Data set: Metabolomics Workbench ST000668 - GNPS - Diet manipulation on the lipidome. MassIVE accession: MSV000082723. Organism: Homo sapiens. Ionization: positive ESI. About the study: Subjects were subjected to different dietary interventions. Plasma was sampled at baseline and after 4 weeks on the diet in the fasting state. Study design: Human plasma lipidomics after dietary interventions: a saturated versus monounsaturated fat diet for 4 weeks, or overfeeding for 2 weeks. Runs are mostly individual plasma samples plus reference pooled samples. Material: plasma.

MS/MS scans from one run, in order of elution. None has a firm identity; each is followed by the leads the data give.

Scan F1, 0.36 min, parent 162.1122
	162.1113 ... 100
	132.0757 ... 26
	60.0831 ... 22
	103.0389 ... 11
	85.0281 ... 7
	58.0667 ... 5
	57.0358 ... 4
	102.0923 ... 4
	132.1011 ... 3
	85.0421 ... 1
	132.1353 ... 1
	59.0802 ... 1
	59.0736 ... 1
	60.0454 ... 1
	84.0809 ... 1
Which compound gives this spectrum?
The ion is C7H16NO3+.

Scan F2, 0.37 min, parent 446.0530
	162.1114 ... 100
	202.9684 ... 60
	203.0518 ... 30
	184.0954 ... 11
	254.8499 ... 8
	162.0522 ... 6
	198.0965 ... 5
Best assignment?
Tentative formulas, best first: C20H16NO9S+, score 0.16; C14H17NNaO14+, score 0.10.

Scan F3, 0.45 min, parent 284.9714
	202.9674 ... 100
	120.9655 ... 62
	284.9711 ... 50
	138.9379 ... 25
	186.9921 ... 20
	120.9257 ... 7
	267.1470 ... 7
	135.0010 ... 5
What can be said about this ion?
Likely inorganic or metal-containing ion. (p = 0.80)

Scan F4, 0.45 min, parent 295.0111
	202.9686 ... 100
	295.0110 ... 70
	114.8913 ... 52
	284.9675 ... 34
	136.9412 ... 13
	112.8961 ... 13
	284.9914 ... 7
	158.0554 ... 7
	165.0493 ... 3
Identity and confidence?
Likely inorganic or metal-containing ion. (p = 0.80)

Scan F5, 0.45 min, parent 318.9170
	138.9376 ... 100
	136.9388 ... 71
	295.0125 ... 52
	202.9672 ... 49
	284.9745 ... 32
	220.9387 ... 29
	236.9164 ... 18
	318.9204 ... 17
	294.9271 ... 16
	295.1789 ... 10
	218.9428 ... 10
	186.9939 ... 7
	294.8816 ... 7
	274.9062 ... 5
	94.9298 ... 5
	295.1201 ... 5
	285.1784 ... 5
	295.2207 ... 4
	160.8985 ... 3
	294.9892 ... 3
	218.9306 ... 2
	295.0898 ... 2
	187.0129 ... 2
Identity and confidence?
Likely inorganic or metal-containing ion. (p = 0.80)

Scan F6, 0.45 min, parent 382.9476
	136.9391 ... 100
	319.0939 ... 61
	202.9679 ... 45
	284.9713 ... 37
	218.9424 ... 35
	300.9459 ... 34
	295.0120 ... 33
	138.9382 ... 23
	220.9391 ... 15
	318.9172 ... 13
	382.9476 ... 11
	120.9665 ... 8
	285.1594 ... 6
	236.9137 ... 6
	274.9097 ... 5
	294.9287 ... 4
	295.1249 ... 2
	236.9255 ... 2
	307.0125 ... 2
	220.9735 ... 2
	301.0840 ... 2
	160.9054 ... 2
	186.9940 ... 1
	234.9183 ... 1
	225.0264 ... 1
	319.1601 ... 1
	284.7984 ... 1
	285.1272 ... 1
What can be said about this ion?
Likely inorganic or metal-containing ion. (p = 0.80)

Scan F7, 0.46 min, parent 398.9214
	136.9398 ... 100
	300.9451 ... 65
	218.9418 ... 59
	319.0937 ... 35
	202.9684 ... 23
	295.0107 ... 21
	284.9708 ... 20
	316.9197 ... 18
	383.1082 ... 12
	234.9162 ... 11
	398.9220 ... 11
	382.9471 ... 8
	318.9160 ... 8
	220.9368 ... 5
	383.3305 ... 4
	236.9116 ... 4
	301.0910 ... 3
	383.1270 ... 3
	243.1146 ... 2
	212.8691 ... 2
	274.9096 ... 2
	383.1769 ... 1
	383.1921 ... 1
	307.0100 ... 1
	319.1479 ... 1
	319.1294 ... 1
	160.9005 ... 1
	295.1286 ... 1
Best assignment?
Likely inorganic or metal-containing ion. (p = 0.80)

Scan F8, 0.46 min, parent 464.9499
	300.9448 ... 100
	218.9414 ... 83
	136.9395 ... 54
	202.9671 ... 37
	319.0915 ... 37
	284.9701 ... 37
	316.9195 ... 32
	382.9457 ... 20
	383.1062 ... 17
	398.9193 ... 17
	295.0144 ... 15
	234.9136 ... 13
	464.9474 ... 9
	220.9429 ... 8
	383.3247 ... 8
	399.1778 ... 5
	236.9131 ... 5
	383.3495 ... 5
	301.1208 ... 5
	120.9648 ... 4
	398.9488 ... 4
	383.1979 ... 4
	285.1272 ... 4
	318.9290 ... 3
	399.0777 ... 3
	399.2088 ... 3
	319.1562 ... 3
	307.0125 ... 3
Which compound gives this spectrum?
Likely inorganic or metal-containing ion. (p = 0.80)

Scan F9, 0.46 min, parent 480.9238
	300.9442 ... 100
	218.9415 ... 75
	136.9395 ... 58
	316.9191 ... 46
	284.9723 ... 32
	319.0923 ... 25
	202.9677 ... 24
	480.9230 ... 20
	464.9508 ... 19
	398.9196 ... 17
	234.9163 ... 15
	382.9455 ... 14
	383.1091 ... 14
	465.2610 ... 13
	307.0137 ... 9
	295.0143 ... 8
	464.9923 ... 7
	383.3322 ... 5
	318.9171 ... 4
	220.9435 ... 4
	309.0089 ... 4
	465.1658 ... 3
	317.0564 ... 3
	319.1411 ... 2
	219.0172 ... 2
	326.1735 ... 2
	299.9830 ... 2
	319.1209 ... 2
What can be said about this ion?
Likely inorganic or metal-containing ion. (p = 0.80)

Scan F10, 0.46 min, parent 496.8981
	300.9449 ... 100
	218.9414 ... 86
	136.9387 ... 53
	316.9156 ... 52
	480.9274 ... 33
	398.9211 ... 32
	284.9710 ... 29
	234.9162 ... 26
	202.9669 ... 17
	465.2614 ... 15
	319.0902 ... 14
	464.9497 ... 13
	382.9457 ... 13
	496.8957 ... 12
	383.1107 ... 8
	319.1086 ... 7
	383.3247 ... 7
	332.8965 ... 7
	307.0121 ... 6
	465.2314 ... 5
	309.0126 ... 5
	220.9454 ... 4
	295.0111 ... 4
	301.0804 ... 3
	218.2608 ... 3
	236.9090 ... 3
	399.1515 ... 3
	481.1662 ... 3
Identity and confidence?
Likely inorganic or metal-containing ion. (p = 0.80)

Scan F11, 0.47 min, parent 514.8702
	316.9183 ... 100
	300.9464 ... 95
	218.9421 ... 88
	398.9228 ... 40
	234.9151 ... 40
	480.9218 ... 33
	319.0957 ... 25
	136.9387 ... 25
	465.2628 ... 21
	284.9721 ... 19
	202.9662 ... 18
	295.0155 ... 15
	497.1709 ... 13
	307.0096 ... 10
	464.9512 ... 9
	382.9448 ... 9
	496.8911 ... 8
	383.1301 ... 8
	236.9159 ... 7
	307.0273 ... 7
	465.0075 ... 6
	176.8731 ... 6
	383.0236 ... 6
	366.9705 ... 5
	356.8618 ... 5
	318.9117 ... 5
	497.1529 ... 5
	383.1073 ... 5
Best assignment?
Likely inorganic or metal-containing ion. (p = 0.80)

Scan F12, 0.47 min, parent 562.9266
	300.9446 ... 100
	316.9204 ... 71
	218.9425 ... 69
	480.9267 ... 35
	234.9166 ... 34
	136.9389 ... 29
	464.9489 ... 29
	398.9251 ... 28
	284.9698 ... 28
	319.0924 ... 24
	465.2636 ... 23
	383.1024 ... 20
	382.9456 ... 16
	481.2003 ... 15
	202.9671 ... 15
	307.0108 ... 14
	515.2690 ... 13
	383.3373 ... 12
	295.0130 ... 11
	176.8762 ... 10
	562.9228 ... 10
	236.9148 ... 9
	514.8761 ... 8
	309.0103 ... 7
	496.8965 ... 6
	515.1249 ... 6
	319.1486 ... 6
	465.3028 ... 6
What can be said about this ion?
Likely inorganic or metal-containing ion. (p = 0.80)

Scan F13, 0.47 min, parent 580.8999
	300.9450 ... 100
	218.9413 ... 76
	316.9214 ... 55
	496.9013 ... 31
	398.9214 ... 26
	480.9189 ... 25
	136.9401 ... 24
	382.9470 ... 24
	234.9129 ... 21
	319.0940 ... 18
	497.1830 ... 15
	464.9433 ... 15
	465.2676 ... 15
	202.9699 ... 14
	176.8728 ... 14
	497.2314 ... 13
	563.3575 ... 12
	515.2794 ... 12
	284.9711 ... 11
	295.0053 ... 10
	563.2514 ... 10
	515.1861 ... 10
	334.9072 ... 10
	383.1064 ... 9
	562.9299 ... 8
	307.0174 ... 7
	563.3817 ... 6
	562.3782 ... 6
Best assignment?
Likely inorganic or metal-containing ion. (p = 0.80)

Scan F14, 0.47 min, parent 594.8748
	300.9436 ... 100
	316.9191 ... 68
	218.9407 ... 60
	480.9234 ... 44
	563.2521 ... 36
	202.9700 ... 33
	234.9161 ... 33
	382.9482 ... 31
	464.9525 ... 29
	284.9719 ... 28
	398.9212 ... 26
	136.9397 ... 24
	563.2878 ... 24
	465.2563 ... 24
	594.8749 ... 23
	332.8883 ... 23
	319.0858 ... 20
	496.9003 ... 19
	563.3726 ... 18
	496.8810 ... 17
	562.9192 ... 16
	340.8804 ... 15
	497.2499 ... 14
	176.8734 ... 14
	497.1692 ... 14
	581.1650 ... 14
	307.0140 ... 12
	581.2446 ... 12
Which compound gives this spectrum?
Likely inorganic or metal-containing ion. (p = 0.80)

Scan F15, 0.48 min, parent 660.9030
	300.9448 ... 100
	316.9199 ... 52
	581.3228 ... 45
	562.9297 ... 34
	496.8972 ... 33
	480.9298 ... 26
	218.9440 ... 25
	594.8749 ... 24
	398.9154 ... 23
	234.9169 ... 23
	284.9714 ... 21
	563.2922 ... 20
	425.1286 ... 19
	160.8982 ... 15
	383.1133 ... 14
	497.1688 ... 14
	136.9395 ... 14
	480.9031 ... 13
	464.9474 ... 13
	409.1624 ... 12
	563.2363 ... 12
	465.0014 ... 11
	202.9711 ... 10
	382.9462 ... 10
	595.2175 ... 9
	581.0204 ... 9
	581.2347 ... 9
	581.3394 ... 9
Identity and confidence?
Likely inorganic or metal-containing ion. This scan alone may not settle the call. (p = 0.65)
